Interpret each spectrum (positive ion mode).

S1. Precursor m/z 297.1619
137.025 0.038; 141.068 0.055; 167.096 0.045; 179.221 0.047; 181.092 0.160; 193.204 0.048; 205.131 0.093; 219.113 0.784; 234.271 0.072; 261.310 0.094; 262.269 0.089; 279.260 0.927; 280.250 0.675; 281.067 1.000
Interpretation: The ion is C23H21+. A better scan would help confirm this. Some main peaks are unassigned, so the spectrum may be mixed. Elutes at 15.7 min.

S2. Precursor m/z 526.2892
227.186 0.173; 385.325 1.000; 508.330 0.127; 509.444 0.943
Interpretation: Best ion formula, uncertain: C27H45NO7P+. A better scan would help confirm this. Some main peaks are unassigned, so the spectrum may be mixed. Elutes at 15.7 min.

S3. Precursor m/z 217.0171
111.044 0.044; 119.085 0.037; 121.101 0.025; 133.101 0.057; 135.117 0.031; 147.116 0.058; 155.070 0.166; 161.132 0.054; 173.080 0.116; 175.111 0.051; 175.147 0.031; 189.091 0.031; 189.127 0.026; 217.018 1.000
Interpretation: Low-mass fragments fit 111.044 C6H7O2+. Elutes at 17.3 min.

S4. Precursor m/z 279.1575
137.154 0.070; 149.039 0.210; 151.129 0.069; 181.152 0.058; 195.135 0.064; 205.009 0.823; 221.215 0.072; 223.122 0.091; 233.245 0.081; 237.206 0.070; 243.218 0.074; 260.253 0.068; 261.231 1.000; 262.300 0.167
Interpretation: The ion is C16H23O4+. A better scan would help confirm this. Some main peaks are unassigned, so the spectrum may be mixed. Elutes at 17.5 min.

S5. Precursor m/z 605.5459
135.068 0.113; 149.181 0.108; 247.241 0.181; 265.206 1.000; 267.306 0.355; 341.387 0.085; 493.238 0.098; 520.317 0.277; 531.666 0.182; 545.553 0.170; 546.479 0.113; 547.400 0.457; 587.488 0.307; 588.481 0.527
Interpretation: Best ion formula, uncertain: C39H73O4+. Elutes at 17.2 min.

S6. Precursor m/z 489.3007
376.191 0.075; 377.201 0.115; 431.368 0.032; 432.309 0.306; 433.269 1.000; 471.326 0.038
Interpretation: Best ion formula, uncertain: C29H44O4P+. The selected precursor is its M+2 isotope peak. Elutes at 16.0 min.

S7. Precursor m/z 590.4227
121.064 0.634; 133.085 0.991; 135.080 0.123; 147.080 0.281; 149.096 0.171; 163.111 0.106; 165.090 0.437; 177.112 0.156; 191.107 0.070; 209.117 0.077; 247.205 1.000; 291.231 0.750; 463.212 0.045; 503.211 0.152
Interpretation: [M+NH4]+ of C31H56O9; a weak lead is CCCCCCCCCc1ccc(OCCOCCOCCOCCOCCOCCOCCOCCO)cc1 or something close to it. Estimated probability 0.52. Elutes at 16.6 min.
Assigned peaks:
121.064: C8H9O+
135.080: C9H11O+
147.080: C10H11O+
149.096: C10H13O+
163.111: C11H15O+
165.090: C10H13O2+
209.117: C12H17O3+
247.205: C17H27O+
291.231: C19H31O2+
Possible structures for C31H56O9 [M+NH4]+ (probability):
CCCCCCCCCc1ccc(OCCOCCOCCOCCOCCOCCOCCOCCO)cc1, p=0.48
CCC(C)CCC(CC)c1ccc(OCCOCCOCCOCCOCCOCCOCCOCCO)cc1, p=0.04
CCCCCCC(C)(C)c1ccc(OCCOCCOCCOCCOCCOCCOCCOCCO)cc1, p=0.04
CCCCC(CCCC)c1ccc(OCCOCCOCCOCCOCCOCCOCCOCCO)cc1, p=0.03
other, p=0.41

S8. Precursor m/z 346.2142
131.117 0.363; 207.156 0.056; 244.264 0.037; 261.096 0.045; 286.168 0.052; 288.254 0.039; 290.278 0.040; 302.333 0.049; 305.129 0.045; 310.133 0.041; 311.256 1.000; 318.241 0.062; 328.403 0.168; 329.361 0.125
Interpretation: Best ion formula, uncertain: C24H28NO+. A better scan would help confirm this. Some main peaks are unassigned, so the spectrum may be mixed. Elutes at 17.0 min.

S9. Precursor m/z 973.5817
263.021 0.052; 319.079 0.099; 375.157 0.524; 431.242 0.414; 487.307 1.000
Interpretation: Best ion formula, uncertain: C58H87O8P2+. A better scan would help confirm this. Estimated probability 0.82. Elutes at 16.0 min.
Assigned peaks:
487.307: C26H49O4P2+
Possible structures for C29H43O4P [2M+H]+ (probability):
CC(C)(C)c1cc2c(c(C(C)(C)C)c1)OP(=O)(O)Oc1c(cc(C(C)(C)C)cc1C(C)(C)C)C2, p=0.30
other, p=0.70

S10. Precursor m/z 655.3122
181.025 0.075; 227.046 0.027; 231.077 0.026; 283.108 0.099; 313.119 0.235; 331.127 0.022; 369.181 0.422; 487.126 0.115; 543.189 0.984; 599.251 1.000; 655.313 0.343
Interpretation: Candidate ion formulas, none certain: C40H44N2NaO5+ (98% of fragment height). Precursor loses C4H8 to 599.251. Elutes at 17.5 min.

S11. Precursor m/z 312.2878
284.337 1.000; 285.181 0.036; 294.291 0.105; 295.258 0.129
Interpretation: Best ion formula, uncertain: C19H38NO2+. Some main peaks are unassigned, so the spectrum may be mixed. Elutes at 17.4 min.

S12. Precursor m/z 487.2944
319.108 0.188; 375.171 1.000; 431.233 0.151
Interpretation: Tentatively CC(C)(C)c1cc2c(c(C(C)(C)C)c1)OP(=O)(O)Oc1c(cc(C(C)(C)C)cc1C(C)(C)C)C2 (C29H43O4P, [M+H]+). Estimated probability 0.53. Elutes at 16.4 min.
Assigned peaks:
319.108: C17H20O4P+
375.171: C21H28O4P+
431.233: C25H36O4P+ (loss of C4H8)
Possible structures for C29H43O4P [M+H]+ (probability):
CC(C)(C)c1cc2c(c(C(C)(C)C)c1)OP(=O)(O)Oc1c(cc(C(C)(C)C)cc1C(C)(C)C)C2, p=0.53
CC(C)(C)c1ccc2c(C(C)(C)C)c1Cc1c(C(C)(C)C)ccc(c1C(C)(C)C)OP(=O)(O)O2, p=0.04
COP1(=O)Oc2c(cc(C(C)(C)C)cc2C(C)(C)C)-c2cc(C(C)(C)C)cc(C(C)(C)C)c2O1, p=0.04
CC(C)(C)c1cc2c(c(C(C)(C)C)c1)Cc1c(cc(C(C)(C)C)cc1C(C)(C)C)OP(=O)(O)O2, p=0.04
other, p=0.35

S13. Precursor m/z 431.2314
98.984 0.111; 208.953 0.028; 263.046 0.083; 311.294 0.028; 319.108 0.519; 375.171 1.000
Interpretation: Candidate ion formulas, none certain: C25H36O4P+ (77% of fragment height). Precursor loses C4H8 to 375.171. Elutes at 15.5 min.

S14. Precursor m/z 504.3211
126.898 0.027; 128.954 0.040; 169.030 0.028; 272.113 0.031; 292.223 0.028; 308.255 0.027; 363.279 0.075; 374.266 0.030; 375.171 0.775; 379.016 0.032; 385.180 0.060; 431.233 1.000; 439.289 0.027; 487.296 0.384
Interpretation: Best ion formula, uncertain: C29H47NO4P+. Estimated probability 0.59. Elutes at 17.2 min.
Assigned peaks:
375.171: C21H28O4P+
431.233: C25H36O4P+ (loss of C4H11N)
487.296: C29H44O4P+ (loss of NH3)
Possible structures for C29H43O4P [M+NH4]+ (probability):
CC(C)(C)c1cc2c(c(C(C)(C)C)c1)OP(=O)(O)Oc1c(cc(C(C)(C)C)cc1C(C)(C)C)C2, p=0.47
other, p=0.53

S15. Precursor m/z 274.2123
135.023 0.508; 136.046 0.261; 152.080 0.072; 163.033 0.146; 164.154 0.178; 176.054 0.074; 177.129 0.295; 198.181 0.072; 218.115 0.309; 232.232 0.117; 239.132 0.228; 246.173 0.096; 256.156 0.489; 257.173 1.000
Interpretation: The ion is C16H29NNaO+. This ion alone may not settle the call. Elutes at 17.4 min.

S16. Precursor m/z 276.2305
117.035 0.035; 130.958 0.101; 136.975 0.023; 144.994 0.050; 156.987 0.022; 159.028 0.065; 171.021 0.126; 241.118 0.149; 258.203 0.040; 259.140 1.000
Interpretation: The ion is C18H30NO+. A better scan would help confirm this. Some main peaks are unassigned, so the spectrum may be mixed. Elutes at 17.1 min.

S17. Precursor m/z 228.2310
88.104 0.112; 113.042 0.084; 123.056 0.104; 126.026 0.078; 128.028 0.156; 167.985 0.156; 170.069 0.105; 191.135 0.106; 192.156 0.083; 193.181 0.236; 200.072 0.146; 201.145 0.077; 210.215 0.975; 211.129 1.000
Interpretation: Best ion formula, uncertain: C14H30NO+. A better scan would help confirm this. Some main peaks are unassigned, so the spectrum may be mixed. Elutes at 17.0 min.

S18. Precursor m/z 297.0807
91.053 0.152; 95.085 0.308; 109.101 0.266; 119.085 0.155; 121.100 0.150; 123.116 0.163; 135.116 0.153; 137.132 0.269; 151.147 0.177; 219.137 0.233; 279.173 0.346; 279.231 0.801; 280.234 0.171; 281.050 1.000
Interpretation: Low-mass fragments fit 109.101 C8H13+, 95.085 C7H11+, 91.053 C7H7+. Often a marker: 91.053 (benzyl or tropylium); isomers are possible. Elutes at 16.7 min.

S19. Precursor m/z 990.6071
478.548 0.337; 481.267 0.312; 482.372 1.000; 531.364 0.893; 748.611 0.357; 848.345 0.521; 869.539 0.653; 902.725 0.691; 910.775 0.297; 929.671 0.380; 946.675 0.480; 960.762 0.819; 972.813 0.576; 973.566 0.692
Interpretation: Best ion formula, uncertain: C58H90NO8P2+. This ion alone may not settle the call. Elutes at 16.2 min.

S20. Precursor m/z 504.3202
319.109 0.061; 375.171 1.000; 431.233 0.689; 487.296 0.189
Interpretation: Best ion formula, uncertain: C29H47NO4P+. Estimated probability 0.59. Elutes at 16.1 min.
Assigned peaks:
319.109: C17H20O4P+
375.171: C21H28O4P+
431.233: C25H36O4P+ (loss of C4H11N)
487.296: C29H44O4P+ (loss of NH3)
Possible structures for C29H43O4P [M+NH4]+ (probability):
CC(C)(C)c1cc2c(c(C(C)(C)C)c1)OP(=O)(O)Oc1c(cc(C(C)(C)C)cc1C(C)(C)C)C2, p=0.47
other, p=0.53

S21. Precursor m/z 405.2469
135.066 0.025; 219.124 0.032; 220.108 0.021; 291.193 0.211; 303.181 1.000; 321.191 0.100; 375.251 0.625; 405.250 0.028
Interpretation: Candidate ion formulas, none certain: C21H33N4O4+ (100% of fragment height). Elutes at 15.8 min.

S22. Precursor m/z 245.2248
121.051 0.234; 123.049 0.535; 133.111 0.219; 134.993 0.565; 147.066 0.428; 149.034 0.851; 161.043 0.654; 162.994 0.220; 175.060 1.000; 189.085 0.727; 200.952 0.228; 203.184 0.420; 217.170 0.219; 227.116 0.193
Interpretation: The ion is C18H29+. A better scan would help confirm this. Some main peaks are unassigned, so the spectrum may be mixed. Elutes at 16.6 min.

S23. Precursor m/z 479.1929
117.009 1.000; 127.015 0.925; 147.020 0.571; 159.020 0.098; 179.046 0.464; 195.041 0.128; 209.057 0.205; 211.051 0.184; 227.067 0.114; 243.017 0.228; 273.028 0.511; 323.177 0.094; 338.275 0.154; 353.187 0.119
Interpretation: C21H37O8P2+; most likely C21H36O8P2 as [M+H]+. No structure assigned. Estimated probability 0.79. Elutes at 16.7 min.
Assigned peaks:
127.015: C2H8O4P+
147.020: C5H8O3P+
159.020: C6H8O3P+
179.046: C6H12O4P+
195.041: C6H12O5P+
209.057: C7H14O5P+
211.051: C10H12O3P+
243.017: C6H13O6P2+
273.028: C7H15O7P2+
323.177: C18H28O3P+
353.187: C19H30O4P+
Possible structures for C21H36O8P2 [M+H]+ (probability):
COP(=O)(OC)OCC1(CO)COP(Oc2ccc(C(C)(C)C)cc2C(C)(C)C)OC1 (in silico), p=0.13
other, p=0.87

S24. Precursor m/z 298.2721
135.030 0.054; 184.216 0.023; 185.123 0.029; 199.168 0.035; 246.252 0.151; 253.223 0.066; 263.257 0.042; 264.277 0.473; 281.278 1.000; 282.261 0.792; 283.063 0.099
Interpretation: Best ion formula, uncertain: C18H36NO2+. Some main peaks are unassigned, so the spectrum may be mixed. Elutes at 16.6 min.

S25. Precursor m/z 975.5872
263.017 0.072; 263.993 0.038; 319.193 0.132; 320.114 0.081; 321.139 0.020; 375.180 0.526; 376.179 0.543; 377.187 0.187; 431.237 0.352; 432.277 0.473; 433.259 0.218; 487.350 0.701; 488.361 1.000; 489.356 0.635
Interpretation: Best ion formula, uncertain: C58H87O8P2+. The selected precursor is its M+2 isotope peak. Estimated probability 0.59. Elutes at 16.2 min.

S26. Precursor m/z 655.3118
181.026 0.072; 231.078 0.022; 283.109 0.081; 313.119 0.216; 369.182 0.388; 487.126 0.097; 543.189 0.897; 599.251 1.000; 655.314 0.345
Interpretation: Candidate ion formulas, none certain: C40H44N2NaO5+ (100% of fragment height). Precursor loses C4H8 to 599.251. Elutes at 16.0 min.

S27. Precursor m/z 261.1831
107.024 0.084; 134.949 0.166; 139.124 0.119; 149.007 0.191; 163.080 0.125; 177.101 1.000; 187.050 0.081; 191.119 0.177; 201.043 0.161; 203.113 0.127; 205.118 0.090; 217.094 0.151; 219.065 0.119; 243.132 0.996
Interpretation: The ion is C17H25O2+. A better scan would help confirm this. Some main peaks are unassigned, so the spectrum may be mixed. Elutes at 16.5 min.

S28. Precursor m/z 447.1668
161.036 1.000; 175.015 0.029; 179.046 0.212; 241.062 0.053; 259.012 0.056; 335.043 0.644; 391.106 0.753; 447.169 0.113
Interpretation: Candidate ion formulas, none certain: C20H33O7P2+ (100% of fragment height); C25H29NaO4P+ (100% of fragment height). Precursor loses C4H8 to 391.106. Elutes at 15.4 min.

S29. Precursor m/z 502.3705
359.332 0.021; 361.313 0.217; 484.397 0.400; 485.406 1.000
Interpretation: The ion is C27H52NO7+. A better scan would help confirm this. Some main peaks are unassigned, so the spectrum may be mixed. Elutes at 17.1 min.

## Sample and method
Organism or sample type: Homo sapiens
Mass spectrometer: LTQ Orbitrap Velos
Study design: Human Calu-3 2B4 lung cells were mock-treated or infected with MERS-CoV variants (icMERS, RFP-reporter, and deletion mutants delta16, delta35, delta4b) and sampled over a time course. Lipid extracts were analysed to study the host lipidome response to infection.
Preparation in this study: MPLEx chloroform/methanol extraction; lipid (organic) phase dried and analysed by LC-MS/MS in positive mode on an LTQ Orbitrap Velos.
Method: lipidomics, positive mode
Treatment: mock infection
Material: Calu-3 2B4 cells
Time: 18 hours
Dataset: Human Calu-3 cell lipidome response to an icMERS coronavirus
